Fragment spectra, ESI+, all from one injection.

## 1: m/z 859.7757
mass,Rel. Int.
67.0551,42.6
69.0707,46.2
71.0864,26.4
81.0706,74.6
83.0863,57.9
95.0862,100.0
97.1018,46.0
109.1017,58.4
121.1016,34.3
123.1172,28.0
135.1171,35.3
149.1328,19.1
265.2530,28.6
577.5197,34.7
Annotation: Small ions: 149.1328 C11H17+, 123.1172 C9H15+, 121.1016 C9H13+, 109.1017 C8H13+, 97.1018 C7H13+, 95.0862 C7H11+, 83.0863 C6H11+, 81.0706 C6H9+, 71.0864 C5H11+, 69.0707 C5H9+, 67.0551 C5H7+. Eluted at 67.8 min.

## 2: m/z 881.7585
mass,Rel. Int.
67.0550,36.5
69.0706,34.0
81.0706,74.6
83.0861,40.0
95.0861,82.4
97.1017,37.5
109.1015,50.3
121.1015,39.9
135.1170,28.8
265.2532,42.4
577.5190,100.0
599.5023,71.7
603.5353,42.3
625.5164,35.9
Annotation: Small ions: 121.1015 C9H13+, 109.1015 C8H13+, 97.1017 C7H13+, 95.0861 C7H11+, 83.0861 C6H11+, 81.0706 C6H9+, 69.0706 C5H9+, 67.0550 C5H7+. Eluted at 67.9 min.

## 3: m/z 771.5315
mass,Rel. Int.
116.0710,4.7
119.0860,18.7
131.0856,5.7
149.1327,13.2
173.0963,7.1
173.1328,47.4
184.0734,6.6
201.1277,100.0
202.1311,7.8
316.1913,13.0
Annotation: Small ions: 149.1327 C11H17+, 131.0856 C10H11+, 119.0860 C9H11+. Eluted at 67.6 min.

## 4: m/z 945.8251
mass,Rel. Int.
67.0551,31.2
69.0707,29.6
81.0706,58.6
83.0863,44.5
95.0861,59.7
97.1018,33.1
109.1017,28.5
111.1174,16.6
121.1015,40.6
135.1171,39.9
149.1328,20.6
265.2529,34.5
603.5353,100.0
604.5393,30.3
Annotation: Small ions: 149.1328 C11H17+, 121.1015 C9H13+, 111.1174 C8H15+, 109.1017 C8H13+, 97.1018 C7H13+, 95.0861 C7H11+, 83.0863 C6H11+, 81.0706 C6H9+, 69.0707 C5H9+, 67.0551 C5H7+. Eluted at 67.6 min.

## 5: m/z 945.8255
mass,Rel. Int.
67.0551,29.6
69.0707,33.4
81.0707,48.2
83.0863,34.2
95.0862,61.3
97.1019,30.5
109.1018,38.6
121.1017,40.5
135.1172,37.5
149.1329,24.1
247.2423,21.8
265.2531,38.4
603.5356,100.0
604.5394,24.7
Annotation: Small ions: 149.1329 C11H17+, 121.1017 C9H13+, 109.1018 C8H13+, 97.1019 C7H13+, 95.0862 C7H11+, 83.0863 C6H11+, 81.0707 C6H9+, 69.0707 C5H9+, 67.0551 C5H7+. Eluted at 67.9 min.

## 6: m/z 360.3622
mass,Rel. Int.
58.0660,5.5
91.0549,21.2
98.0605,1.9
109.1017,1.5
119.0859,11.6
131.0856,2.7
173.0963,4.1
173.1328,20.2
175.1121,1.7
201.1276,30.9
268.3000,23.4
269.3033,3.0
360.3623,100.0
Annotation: Small ions: 131.0856 C10H11+, 119.0859 C9H11+, 98.0605 C5H8NO+, 91.0549 C7H7+, 58.0660 C3H8N+. Eluted at 67.6 min.

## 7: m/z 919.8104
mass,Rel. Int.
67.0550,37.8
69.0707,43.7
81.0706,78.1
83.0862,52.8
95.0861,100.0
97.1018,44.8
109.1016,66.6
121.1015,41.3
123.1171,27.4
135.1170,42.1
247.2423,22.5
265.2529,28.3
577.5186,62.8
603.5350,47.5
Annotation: Small ions: 123.1171 C9H15+, 121.1015 C9H13+, 109.1016 C8H13+, 97.1018 C7H13+, 95.0861 C7H11+, 83.0862 C6H11+, 81.0706 C6H9+, 69.0707 C5H9+, 67.0550 C5H7+. Eluted at 67.8 min.

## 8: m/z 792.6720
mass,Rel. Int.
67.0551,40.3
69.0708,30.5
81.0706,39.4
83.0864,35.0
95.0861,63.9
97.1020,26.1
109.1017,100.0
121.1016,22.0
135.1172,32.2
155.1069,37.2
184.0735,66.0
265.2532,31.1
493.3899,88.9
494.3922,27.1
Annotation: Small ions: 121.1016 C9H13+, 109.1017 C8H13+, 97.1020 C7H13+, 95.0861 C7H11+, 83.0864 C6H11+, 81.0706 C6H9+, 69.0708 C5H9+, 67.0551 C5H7+. Eluted at 68.0 min.

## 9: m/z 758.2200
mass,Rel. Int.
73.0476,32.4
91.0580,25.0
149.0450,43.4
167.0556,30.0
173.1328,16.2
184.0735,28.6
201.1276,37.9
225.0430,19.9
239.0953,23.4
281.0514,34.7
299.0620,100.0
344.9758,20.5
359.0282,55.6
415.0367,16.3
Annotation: Unknown. Eluted at 67.8 min.

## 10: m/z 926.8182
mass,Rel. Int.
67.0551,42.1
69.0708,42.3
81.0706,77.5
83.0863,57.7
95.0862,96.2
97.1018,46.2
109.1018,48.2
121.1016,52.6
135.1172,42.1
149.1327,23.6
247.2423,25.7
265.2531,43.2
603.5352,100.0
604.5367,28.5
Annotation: Small ions: 149.1327 C11H17+, 121.1016 C9H13+, 109.1018 C8H13+, 97.1018 C7H13+, 95.0862 C7H11+, 83.0863 C6H11+, 81.0706 C6H9+, 69.0708 C5H9+, 67.0551 C5H7+. Eluted at 67.7 min.

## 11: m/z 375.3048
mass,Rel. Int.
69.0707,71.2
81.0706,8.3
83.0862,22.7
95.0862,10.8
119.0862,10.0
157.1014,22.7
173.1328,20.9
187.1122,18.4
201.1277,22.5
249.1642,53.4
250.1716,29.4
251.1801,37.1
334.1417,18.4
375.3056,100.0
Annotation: Small ions: 157.1014 C12H13+, 119.0862 C9H11+, 95.0862 C7H11+, 83.0862 C6H11+, 81.0706 C6H9+, 69.0707 C5H9+. Eluted at 67.5 min.

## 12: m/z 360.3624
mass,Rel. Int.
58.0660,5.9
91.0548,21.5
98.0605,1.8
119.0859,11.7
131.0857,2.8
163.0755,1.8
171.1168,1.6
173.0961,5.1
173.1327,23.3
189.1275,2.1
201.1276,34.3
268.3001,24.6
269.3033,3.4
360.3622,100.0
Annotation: Small ions: 131.0857 C10H11+, 119.0859 C9H11+, 98.0605 C5H8NO+, 91.0548 C7H7+, 58.0660 C3H8N+. Eluted at 68.0 min.

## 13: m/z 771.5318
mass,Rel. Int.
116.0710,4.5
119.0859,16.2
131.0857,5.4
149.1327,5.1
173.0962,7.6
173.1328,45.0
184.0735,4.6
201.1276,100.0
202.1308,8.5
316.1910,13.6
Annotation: Small ions: 149.1327 C11H17+, 131.0857 C10H11+, 119.0859 C9H11+. Eluted at 67.9 min.

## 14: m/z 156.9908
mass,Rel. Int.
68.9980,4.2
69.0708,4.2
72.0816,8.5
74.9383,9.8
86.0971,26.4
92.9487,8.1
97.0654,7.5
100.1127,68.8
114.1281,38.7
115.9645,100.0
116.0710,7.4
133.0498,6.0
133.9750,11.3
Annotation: Likely inorganic or metal-containing ion. A better scan would help confirm this. Eluted at 67.5 min.

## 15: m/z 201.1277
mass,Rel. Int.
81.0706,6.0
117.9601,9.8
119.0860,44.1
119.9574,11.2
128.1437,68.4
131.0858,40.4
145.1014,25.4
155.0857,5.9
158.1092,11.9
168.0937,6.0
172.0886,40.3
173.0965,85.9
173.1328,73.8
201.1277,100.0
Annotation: Small ions: 155.0857 C12H11+, 145.1014 C11H13+, 131.0858 C10H11+, 128.1437 C8H18N+, 119.0860 C9H11+, 81.0706 C6H9+. Eluted at 67.7 min.

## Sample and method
Sample origin: Aspergillus aculeatus
Mass spectrometer: Q Exactive
Study: FAC-MS A terreus
Keywords: FAC-MS
